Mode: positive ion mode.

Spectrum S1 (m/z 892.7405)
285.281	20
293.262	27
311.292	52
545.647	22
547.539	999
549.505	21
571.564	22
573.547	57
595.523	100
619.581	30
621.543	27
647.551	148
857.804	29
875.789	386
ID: Tentative composition C57H98NO6+. This scan alone may not settle the call. Much of the strong signal is not assigned to this ion. Retention 1586 s.

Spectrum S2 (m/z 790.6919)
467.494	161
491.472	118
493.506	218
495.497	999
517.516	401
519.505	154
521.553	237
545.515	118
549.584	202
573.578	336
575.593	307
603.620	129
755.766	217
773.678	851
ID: Ion formula C49H92NO6+; adduct and structure open. This scan alone may not settle the call. Retention 1586 s.

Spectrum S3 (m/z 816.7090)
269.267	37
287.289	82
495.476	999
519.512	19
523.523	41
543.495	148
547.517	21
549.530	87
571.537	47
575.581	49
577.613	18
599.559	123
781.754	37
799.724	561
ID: Tentative composition C51H94NO6+. Retention 1594 s.

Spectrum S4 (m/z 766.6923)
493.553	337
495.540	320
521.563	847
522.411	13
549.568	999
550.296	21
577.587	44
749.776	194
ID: Tentative composition C47H92NO6+. This scan alone may not settle the call. Retention 1596 s.

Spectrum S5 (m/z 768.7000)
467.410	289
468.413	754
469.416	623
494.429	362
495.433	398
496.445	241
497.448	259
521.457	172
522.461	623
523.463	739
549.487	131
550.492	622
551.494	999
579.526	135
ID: Tentative composition C47H92NO6+. What was isolated is the M+2 isotope of that ion. Retention 1599 s.

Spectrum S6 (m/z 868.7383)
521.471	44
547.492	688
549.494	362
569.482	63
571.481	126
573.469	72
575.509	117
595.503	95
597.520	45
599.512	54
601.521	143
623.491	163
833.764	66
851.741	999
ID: Ion formula C55H98NO6+; adduct and structure open. This scan alone may not settle the call. Retention 1604 s.

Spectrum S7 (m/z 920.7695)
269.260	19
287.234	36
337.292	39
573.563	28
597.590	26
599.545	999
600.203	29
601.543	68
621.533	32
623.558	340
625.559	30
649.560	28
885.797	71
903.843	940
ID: Tentative composition C59H102NO6+. Retention 1605 s.

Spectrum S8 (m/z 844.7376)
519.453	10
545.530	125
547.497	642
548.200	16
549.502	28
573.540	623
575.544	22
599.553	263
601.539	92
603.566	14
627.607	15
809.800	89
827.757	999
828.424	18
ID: Ion formula C53H98NO6+; adduct and structure open. This scan alone may not settle the call. Retention 1606 s.

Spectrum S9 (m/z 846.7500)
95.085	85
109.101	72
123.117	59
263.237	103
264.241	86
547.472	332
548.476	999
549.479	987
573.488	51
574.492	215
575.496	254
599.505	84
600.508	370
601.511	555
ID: Tentative composition C53H100NO6+. This scan alone may not settle the call. Retention 1607 s.

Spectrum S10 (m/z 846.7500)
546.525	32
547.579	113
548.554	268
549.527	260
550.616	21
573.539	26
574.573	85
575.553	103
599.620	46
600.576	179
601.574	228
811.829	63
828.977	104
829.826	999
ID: Tentative composition C53H100NO6+. This scan alone may not settle the call. Retention 1607 s.

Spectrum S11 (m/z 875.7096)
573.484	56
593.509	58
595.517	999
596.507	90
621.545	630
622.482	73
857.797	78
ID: Ion formula C55H96NaO6+; adduct and structure open. This scan alone may not settle the call. Retention 1611 s.

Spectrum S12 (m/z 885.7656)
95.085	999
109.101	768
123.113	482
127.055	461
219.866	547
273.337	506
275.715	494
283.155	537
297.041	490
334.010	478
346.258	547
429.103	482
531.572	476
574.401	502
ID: Tentative composition C55H101N2O6+. Another ion of the same compound would help confirm this. Retention 1612 s.

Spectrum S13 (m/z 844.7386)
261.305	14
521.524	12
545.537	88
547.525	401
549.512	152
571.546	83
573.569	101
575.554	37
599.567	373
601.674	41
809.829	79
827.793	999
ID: Ion formula C53H98NO6+; adduct and structure open. This scan alone may not settle the call. Retention 1613 s.

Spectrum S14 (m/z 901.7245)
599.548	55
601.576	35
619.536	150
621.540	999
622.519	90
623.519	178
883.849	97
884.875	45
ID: Ion formula C57H98NaO6+; adduct and structure open. This scan alone may not settle the call. Retention 1616 s.

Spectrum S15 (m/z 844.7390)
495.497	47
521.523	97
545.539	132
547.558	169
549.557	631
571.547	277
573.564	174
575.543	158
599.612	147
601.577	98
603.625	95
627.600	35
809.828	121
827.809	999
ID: Fragments: 599.612 C42H79O+, 571.547 C39H71O2+. Tentative composition C53H98NO6+. Retention 1623 s.

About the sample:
Species: Homo sapiens
Instrument: LTQ Velos ETD
This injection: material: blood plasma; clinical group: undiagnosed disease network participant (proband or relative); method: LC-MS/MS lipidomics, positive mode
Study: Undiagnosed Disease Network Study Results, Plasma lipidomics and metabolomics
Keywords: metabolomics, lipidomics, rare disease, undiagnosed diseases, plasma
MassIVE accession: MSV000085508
